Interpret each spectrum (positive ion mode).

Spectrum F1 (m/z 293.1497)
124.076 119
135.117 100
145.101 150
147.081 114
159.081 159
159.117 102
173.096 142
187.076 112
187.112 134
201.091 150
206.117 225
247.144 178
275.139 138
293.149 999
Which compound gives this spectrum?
Best ion formula, uncertain: C15H21N2O4+. This scan alone may not settle the call. RT = 3.2 min.
Annotated peaks: 124.076: C7H10NO+; 135.117: C10H15+; 145.101: C11H13+; 147.081: C10H11O+; 159.081: C11H11O+; 159.117: C12H15+; 173.096: C12H13O+; 187.076: C12H11O2+; 187.112: C13H15O+; 201.091: C13H13O2+ (C2H8N2O2 lost); 206.117: C12H16NO2+ (C3H5NO2 lost); 247.144: C14H19N2O2+ (CH2O2 lost); 293.149: C15H21N2O4+ precursor

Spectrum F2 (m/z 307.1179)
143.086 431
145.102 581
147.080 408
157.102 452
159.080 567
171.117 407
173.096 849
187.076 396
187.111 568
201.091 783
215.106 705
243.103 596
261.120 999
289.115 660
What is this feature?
Neutral losses: CH2O2 + H2O to 243.103. Fragments with one fitting formula: 171.117 C13H15+, 157.102 C12H13+, 145.102 C11H13+, 143.086 C11H11+. No confident formula. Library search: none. RT = 3.2 min

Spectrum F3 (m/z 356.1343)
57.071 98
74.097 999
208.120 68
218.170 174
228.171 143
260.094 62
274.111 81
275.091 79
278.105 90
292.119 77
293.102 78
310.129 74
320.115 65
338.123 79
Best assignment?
Best ion formula, uncertain: C16H22NO8+. RT = 3.2 min.
Annotated peaks: 57.071: C4H9+; 74.097: C4H12N+; 208.120: C8H18NO5+; 275.091: C15H15O5+ (CH7NO3 lost); 292.119: C15H18NO5+ (CH2O2 + H2O lost); 310.129: C15H20NO6+ (CH2O2 lost); 320.115: C16H18NO6+ (2 H2O lost)

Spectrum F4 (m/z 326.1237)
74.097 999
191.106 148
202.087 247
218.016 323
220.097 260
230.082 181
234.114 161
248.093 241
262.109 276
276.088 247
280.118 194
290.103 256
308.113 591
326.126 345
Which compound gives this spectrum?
Likely formula C15H19NO7 ([M+H]+, ion C15H20NO7+). RT = 3.3 min.
Annotated peaks: 74.097: C4H12N+; 191.106: C12H15O2+; 202.087: C12H12NO2+; 220.097: C12H14NO3+; 230.082: C13H12NO3+ (C2H8O4 lost); 234.114: C13H16NO3+ (C2H4O4 lost); 248.093: C13H14NO4+ (C2H6O3 lost); 262.109: C14H16NO4+ (CH2O2 + H2O lost); 276.088: C14H14NO5+ (CH6O2 lost); 280.118: C14H18NO5+ (CH2O2 lost); 290.103: C15H16NO5+ (2 H2O lost); 308.113: C15H18NO6+ (H2O lost); 326.126: C15H20NO7+ precursor

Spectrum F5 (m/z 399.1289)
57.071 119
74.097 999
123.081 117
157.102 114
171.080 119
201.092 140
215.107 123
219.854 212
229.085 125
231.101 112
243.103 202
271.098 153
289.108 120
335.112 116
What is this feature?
Likely formula C18H22O10 ([M+H]+, ion C18H23O10+). This scan alone may not settle the call. RT = 3.3 min.
Annotated peaks: 57.071: C4H9+; 123.081: C8H11O+; 157.102: C12H13+; 171.080: C12H11O+; 201.092: C13H13O2+; 215.107: C14H15O2+; 243.103: C15H15O3+; 271.098: C16H15O4+; 289.108: C16H17O5+

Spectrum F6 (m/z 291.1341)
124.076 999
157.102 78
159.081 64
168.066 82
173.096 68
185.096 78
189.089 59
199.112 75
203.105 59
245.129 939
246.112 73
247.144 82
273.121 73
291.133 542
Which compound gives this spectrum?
Neutral losses: CH2O2 to 245.129. Candidate ion formulas, none certain: C15H19N2O4+ (57% of fragment height). The first would be C15H18N2O4 as [M+H]+. If C15H19N2O4+: assigned ions: 247.144 C14H19N2O2+, 245.129 C14H17N2O2+, 199.112 C14H15O+, 185.096 C13H13O+, 173.096 C12H13O+, 168.066 C8H10NO3+, 159.081 C11H11O+, 157.102 C12H13+, 124.076 C7H10NO+. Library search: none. RT = 3.4 min

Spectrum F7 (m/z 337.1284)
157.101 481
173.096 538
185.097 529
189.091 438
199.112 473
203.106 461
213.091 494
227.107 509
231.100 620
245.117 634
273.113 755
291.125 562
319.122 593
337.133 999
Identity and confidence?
Likely formula C17H20O7 ([M+H]+, ion C17H21O7+). RT = 3.4 min.
Annotated peaks: 157.101: C12H13+; 173.096: C12H13O+; 185.097: C13H13O+; 189.091: C12H13O2+; 199.112: C14H15O+; 213.091: C14H13O2+; 227.107: C15H15O2+; 245.117: C15H17O3+ (C2H4O4 lost); 273.113: C16H17O4+ (CH2O2 + H2O lost); 337.133: C17H21O7+ precursor

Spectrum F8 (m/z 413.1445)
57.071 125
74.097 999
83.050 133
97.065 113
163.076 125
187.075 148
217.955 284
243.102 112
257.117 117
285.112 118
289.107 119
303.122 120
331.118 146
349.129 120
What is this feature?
Likely formula C19H24O10 ([M+H]+, ion C19H25O10+). RT = 3.4 min

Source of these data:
Source given for the study: environmental samples
MS platform: Q Exactive HF
Preparation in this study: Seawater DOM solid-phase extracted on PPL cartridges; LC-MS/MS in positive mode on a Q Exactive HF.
Setting: incubation experiment E3
Method: LC-MS/MS positive mode, Q Exactive HF
Material: seawater dissolved organic matter
Extract: PPL solid-phase extraction
Study: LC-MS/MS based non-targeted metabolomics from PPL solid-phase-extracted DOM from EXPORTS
